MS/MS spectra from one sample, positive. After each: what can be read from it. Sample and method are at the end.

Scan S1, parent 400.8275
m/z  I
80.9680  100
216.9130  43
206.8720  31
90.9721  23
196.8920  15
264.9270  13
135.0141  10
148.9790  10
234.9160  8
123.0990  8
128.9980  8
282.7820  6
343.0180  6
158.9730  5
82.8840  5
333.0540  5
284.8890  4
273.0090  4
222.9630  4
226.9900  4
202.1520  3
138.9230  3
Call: Likely inorganic or metal-containing ion. Confidence 0.65. RT = 7.8 min

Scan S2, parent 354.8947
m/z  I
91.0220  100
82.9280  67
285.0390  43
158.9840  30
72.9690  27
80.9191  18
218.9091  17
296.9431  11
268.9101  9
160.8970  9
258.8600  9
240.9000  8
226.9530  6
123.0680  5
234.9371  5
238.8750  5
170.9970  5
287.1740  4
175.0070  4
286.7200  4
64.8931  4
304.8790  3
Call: Likely inorganic or metal-containing ion. This scan alone may not settle the call. Confidence 0.78. RT = 7.8 min

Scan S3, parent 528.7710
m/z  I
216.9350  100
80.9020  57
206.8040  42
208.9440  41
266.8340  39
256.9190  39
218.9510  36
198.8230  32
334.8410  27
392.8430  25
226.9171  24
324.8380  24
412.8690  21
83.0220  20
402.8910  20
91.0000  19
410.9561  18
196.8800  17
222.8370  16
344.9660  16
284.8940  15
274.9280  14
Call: Likely inorganic or metal-containing ion. Confidence 0.65. RT = 7.8 min

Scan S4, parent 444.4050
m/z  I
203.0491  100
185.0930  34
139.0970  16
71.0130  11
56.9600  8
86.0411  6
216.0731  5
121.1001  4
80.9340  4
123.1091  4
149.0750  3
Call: Tentative composition C26H54NO4+. RT = 7.8 min

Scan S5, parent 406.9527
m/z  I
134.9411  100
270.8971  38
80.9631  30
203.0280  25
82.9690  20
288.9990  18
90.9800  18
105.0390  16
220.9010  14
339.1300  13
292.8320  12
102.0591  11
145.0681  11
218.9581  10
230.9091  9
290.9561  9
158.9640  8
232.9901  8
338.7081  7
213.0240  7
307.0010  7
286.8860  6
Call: Likely inorganic or metal-containing ion. Confidence 0.65. RT = 7.8 min

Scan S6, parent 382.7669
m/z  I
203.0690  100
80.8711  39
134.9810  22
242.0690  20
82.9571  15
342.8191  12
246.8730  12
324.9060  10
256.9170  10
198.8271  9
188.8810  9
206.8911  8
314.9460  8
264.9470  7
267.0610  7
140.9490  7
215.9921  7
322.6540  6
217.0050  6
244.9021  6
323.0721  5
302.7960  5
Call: Likely inorganic or metal-containing ion. Confidence 0.65. RT = 7.8 min

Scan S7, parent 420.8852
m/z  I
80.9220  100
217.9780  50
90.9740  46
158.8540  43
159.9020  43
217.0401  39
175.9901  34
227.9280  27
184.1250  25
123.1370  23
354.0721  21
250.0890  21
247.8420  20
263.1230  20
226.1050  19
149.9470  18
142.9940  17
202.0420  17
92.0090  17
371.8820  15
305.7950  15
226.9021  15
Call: Likely inorganic or metal-containing ion. This scan alone may not settle the call. Confidence 0.78. RT = 7.8 min

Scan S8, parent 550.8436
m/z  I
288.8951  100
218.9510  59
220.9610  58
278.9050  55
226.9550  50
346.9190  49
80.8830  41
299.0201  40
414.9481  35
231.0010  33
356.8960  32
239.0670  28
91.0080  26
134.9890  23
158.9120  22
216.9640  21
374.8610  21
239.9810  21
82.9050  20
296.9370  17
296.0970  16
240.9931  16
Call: Likely inorganic or metal-containing ion. Confidence 0.65. RT = 7.8 min

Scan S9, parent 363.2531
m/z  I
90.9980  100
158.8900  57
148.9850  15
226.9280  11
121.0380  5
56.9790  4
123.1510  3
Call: Tentative composition C22H35O4+. Some main peaks are unassigned, so the spectrum may be mixed. RT = 7.8 min

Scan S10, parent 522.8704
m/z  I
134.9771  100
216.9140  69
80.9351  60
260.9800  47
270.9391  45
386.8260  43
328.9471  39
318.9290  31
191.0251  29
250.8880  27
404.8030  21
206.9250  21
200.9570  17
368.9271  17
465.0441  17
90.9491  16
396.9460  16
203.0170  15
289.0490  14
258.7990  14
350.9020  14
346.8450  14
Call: Likely inorganic or metal-containing ion. Confidence 0.65. RT = 7.8 min

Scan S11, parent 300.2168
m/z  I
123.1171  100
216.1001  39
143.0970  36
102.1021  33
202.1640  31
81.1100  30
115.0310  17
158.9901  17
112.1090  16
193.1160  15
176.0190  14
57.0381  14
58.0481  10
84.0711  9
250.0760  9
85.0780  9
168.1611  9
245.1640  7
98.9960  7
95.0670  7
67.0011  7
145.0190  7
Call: Tentative composition C16H30NO4+. Some main peaks are unassigned, so the spectrum may be mixed. RT = 7.8 min

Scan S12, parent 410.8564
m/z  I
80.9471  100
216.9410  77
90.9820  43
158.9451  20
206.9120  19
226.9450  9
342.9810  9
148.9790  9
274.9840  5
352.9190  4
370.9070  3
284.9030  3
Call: Likely inorganic or metal-containing ion. Confidence 0.65. RT = 7.8 min

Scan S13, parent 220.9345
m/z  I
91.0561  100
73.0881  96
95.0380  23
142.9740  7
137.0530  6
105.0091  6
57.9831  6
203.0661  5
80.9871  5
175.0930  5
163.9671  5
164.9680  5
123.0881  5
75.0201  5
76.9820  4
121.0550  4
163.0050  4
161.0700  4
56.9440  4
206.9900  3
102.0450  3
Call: Likely siloxane background ion. This scan alone may not settle the call. Confidence 0.93. RT = 7.8 min

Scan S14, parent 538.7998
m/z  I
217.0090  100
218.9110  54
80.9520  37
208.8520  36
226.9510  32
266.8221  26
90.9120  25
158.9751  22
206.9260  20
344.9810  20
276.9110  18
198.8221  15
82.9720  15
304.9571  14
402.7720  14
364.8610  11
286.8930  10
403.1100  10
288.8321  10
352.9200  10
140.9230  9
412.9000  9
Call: Likely inorganic or metal-containing ion. Confidence 0.65. RT = 7.8 min

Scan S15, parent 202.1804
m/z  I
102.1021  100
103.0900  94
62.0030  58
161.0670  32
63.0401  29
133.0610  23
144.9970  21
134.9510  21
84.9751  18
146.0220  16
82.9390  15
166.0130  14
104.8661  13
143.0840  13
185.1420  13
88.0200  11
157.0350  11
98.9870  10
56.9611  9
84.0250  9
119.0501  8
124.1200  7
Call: Tentative composition C11H24NO2+. Some main peaks are unassigned, so the spectrum may be mixed. RT = 7.8 min

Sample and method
Species: Homo sapiens
Acquired on: Orbitrap Eclipse
Run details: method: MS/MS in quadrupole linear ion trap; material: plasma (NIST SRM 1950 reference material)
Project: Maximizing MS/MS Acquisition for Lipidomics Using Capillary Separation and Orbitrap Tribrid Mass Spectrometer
Keywords: lipidomics, nanoLC, tribrid instrument
